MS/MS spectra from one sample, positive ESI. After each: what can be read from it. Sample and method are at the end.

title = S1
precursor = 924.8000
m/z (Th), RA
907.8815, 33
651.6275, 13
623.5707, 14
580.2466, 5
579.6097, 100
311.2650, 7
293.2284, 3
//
Ion formula probably C59H106NO6+. Retention 4228 s.

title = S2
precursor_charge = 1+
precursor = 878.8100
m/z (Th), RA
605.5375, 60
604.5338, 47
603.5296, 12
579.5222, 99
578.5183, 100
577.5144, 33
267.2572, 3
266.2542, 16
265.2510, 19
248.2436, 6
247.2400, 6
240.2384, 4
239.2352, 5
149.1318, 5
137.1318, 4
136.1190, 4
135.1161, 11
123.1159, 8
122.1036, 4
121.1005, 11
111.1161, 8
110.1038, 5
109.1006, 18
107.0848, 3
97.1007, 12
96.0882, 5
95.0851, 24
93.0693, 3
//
Composition C55H108NO6+; not identified further. A better scan would help confirm this. Retention 4231 s.

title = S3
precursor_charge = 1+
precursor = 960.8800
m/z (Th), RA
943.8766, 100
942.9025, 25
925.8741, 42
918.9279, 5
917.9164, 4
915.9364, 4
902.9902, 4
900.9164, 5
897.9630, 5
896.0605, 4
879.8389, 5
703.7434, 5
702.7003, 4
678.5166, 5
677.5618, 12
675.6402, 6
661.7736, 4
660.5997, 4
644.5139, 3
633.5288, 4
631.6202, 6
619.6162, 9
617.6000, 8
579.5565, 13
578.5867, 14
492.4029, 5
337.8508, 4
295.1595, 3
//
Ion formula probably C61H116NO6+. The selected precursor is its M+2 isotope peak. Retention 4241 s.

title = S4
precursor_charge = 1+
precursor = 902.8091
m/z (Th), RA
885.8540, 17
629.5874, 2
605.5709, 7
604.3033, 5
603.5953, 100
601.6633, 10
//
Ion formula probably C57H108NO6+. A better scan would help confirm this. Retention 4248 s.

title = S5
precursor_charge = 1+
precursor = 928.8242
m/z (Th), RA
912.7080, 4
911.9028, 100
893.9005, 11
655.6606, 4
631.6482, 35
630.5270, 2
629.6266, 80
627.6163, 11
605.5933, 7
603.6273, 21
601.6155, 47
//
Ion formula probably C59H110NO6+. Retention 4257 s.

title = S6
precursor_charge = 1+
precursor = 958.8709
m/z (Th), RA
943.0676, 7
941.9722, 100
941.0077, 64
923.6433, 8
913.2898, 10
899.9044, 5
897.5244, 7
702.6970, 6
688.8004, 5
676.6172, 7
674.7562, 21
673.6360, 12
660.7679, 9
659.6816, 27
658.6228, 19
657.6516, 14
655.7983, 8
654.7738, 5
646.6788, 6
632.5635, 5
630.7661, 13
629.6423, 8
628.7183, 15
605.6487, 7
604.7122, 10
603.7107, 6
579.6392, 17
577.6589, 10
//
Ion formula probably C61H116NO6+. Retention 4260 s.

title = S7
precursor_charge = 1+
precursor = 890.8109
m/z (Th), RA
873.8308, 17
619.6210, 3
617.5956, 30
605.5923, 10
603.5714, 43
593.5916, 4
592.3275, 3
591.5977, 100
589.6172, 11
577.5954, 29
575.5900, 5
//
Ion formula probably C56H108NO6+. A better scan would help confirm this. Retention 4264 s.

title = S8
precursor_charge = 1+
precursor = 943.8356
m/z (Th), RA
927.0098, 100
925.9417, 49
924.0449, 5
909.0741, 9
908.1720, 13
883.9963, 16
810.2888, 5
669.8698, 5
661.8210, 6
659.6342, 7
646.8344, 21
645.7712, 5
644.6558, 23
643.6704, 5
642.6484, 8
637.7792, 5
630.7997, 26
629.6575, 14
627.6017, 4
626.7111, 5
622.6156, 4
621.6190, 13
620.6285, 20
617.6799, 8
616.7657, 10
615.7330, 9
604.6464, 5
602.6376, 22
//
Ion formula probably C59H111N2O6+. This ion alone may not settle the call. Retention 4264 s.

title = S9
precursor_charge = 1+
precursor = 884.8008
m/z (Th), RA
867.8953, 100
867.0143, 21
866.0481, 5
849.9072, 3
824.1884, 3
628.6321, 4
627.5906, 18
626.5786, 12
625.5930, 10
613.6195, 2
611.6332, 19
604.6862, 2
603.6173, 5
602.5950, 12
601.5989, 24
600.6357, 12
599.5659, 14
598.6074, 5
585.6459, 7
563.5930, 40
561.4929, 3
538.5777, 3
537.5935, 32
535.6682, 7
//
Ion formula probably C57H106NO5+. A better scan would help confirm this. Retention 4265 s.

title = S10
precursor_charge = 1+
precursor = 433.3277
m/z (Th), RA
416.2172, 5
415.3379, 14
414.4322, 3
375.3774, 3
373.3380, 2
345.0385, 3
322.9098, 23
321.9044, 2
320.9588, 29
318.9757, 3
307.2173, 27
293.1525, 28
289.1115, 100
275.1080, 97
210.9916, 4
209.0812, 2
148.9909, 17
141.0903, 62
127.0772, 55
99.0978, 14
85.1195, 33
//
Ion formula probably C27H45O4+. Some main peaks are unassigned, so the spectrum may be mixed. Retention 4266 s.

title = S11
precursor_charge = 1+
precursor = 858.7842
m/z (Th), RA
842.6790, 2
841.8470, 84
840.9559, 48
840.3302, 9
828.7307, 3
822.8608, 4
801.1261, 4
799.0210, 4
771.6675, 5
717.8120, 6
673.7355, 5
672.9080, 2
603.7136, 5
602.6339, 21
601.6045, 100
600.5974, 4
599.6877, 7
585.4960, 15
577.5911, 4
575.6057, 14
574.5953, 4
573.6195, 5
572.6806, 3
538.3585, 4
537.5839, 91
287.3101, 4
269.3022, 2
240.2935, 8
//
Ion formula probably C55H104NO5+. A better scan would help confirm this. Retention 4269 s.

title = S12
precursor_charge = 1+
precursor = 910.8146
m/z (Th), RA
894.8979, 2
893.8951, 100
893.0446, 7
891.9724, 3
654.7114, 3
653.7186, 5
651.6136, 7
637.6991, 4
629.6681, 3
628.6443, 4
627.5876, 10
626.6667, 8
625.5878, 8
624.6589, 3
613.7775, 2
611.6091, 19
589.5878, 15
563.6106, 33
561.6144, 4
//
Ion formula probably C59H108NO5+. A better scan would help confirm this. Retention 4270 s.

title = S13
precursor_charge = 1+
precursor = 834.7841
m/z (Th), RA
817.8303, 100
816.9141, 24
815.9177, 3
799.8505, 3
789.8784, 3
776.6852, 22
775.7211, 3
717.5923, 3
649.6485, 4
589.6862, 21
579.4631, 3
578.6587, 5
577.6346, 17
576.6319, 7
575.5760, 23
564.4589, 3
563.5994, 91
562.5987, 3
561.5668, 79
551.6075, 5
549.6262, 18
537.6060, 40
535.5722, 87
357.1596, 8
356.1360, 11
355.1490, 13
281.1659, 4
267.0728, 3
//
Ion formula probably C53H104NO5+. Retention 4275 s.

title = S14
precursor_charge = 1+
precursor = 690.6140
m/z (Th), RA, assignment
673.6575, 18, 
672.7193, 10, 
370.2636, 3, 
369.3372, 100, C26H43N+•
//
Ion formula probably C47H80NO2+. Likely class: Steroids and steroid derivatives. A better scan would help confirm this. Estimated probability 0.83. Retention 4278 s.

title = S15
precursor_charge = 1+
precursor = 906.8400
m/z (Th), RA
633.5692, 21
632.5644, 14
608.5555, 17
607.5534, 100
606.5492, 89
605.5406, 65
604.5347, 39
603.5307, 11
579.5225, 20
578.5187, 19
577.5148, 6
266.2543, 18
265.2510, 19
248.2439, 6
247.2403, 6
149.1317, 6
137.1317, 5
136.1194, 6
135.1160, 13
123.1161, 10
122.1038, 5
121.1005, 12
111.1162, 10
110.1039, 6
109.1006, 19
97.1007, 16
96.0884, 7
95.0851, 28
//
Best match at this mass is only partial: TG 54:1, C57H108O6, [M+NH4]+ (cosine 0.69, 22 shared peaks). No formula scored well. Small ions: 149.1317 C11H17+, 137.1317 C10H17+, 135.1160 C10H15+, 123.1161 C9H15+, 121.1005 C9H13+, 111.1162 C8H15+, 109.1006 C8H13+, 97.1007 C7H13+, 95.0851 C7H11+. Retention 4279 s.

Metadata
Organism: Mus musculus
Acquired on: LTQ Orbitrap Velos
This injection: material: lung; method: lipidomics LC-MS/MS positive mode, LTQ Orbitrap Velos; treatment: mock infection (PBS); time: 2 days
Title: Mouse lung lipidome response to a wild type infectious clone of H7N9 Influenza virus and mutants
